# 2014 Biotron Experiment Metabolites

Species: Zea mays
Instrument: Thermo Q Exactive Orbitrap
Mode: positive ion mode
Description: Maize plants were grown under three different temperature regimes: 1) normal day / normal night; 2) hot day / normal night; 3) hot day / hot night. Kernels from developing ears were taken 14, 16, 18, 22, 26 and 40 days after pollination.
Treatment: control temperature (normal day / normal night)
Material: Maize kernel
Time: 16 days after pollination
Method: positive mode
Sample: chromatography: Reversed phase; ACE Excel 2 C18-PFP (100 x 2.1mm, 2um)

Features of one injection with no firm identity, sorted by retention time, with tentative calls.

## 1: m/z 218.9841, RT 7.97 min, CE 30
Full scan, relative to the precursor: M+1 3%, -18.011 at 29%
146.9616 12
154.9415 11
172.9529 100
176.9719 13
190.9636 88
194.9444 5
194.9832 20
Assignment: Likely inorganic or metal-containing ion.

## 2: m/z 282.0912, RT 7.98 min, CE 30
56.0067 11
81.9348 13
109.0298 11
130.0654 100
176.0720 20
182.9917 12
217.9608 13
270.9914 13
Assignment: Low-mass fragments fit 130.0654 C9H8N+, 109.0298 C6H5O2+. Commonly read as 130.0654 (indole methylene), though other structures fit. Formula: undetermined. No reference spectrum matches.

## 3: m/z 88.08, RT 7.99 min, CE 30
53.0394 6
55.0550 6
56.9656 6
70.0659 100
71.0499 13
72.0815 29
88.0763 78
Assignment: Formula: undetermined. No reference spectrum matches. The spectrum may be mixed.

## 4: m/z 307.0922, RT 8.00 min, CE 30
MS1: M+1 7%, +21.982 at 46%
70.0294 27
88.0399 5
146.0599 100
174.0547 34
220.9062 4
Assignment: Low-mass fragments fit 88.0399 C3H6NO2+, 70.0294 C3H4NO+. Formula: undetermined. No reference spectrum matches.

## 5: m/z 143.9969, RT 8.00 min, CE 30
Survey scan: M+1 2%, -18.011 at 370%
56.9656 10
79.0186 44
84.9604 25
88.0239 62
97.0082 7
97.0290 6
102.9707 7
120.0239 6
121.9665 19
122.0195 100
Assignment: Low-mass fragments fit 97.0290 C5H5O2+, 79.0186 C5H3O+. Formula: undetermined. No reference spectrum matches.

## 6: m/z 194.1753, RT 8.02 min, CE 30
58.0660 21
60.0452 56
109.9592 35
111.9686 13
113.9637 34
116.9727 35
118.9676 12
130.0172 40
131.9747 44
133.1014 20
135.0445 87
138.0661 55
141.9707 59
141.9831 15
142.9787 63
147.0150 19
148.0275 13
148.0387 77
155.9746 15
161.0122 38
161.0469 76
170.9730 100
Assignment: Formula: undetermined. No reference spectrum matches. The spectrum may be mixed.

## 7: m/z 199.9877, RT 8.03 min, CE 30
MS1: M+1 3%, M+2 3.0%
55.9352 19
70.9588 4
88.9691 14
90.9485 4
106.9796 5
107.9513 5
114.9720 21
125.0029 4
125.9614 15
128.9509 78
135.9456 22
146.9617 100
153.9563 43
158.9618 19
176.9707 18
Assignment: Likely inorganic or metal-containing ion.

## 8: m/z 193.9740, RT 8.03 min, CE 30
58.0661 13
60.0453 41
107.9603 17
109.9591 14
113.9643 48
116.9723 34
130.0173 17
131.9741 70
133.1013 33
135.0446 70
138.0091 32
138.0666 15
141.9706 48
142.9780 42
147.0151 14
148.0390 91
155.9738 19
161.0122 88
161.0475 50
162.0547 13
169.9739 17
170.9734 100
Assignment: Formula: undetermined. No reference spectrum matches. The spectrum may be mixed.

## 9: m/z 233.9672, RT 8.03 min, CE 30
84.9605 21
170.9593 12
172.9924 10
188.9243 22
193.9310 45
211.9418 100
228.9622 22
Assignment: Likely inorganic or metal-containing ion.

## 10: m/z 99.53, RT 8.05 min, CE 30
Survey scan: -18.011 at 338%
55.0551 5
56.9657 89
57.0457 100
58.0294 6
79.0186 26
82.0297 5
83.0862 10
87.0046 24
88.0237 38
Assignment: Formula: undetermined. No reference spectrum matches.

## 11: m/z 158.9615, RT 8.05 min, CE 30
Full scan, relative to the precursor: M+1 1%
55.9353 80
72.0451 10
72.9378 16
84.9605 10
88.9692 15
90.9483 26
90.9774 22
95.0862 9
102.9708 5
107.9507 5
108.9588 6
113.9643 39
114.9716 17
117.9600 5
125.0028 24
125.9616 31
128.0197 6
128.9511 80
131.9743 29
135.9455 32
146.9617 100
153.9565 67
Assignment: Likely inorganic or metal-containing ion.

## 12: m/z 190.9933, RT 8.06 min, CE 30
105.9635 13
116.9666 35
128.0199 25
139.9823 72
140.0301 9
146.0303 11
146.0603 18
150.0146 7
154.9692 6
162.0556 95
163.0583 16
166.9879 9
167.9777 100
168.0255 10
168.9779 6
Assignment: Likely inorganic or metal-containing ion.

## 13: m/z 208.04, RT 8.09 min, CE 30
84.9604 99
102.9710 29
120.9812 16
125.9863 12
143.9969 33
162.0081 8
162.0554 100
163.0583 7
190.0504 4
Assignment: Reads as calcium adduct ion (CaC7H10N3O2+). The spectrum may be mixed.

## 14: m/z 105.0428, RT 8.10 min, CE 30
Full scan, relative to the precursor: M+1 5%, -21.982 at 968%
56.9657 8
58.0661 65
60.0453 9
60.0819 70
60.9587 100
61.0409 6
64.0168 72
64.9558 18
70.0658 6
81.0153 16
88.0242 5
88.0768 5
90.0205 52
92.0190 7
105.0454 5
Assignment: Low-mass fragments fit 60.0453 C2H6NO+. Formula: undetermined. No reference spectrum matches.

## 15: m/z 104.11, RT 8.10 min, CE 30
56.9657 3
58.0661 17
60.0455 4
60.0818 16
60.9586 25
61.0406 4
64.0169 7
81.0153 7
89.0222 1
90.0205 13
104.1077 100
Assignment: Low-mass fragments fit 60.0818 C3H10N+, 60.0455 C2H6NO+. Formula: undetermined. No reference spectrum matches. The spectrum may be mixed.

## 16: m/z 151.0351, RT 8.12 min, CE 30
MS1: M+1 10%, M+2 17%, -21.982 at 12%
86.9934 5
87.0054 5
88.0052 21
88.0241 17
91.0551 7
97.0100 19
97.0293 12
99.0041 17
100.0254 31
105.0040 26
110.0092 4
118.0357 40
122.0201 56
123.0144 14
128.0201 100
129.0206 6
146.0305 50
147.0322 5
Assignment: Reads as magnesium adduct ion (MgC5H7N2O2+).

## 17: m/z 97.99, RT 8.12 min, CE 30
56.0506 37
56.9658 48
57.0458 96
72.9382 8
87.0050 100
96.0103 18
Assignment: Formula: undetermined. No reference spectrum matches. The spectrum may be mixed.

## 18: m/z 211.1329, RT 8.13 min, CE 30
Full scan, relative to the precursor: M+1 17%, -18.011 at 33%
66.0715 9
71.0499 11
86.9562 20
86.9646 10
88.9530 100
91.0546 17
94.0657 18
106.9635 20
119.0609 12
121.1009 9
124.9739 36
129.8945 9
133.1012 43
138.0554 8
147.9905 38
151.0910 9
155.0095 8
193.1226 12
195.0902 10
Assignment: Low-mass fragments fit 133.1012 C10H13+, 121.1009 C9H13+, 91.0546 C7H7+, 71.0499 C4H7O+. Commonly read as 91.0546 (benzyl or tropylium), though other structures fit. Formula: undetermined. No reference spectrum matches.

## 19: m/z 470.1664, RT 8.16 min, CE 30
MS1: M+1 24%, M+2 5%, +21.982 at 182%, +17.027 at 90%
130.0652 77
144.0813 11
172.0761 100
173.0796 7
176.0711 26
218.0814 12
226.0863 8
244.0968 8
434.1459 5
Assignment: Low-mass fragments fit 144.0813 C10H10N+, 130.0652 C9H8N+. Commonly read as 130.0652 (indole methylene), though other structures fit. Formula: undetermined. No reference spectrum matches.

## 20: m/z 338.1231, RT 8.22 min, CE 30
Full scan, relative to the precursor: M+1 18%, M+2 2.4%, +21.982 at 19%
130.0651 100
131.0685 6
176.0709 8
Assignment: Low-mass fragments fit 130.0651 C9H8N+. Commonly read as 130.0651 (indole methylene), though other structures fit. Formula: undetermined. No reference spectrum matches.

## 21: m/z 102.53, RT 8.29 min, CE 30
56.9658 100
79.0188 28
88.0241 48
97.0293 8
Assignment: Formula: undetermined. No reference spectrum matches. The spectrum may be mixed.

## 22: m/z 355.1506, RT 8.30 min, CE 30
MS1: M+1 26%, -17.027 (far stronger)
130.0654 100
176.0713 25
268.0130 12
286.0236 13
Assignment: Low-mass fragments fit 130.0654 C9H8N+. Commonly read as 130.0654 (indole methylene), though other structures fit. Formula: undetermined. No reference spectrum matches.
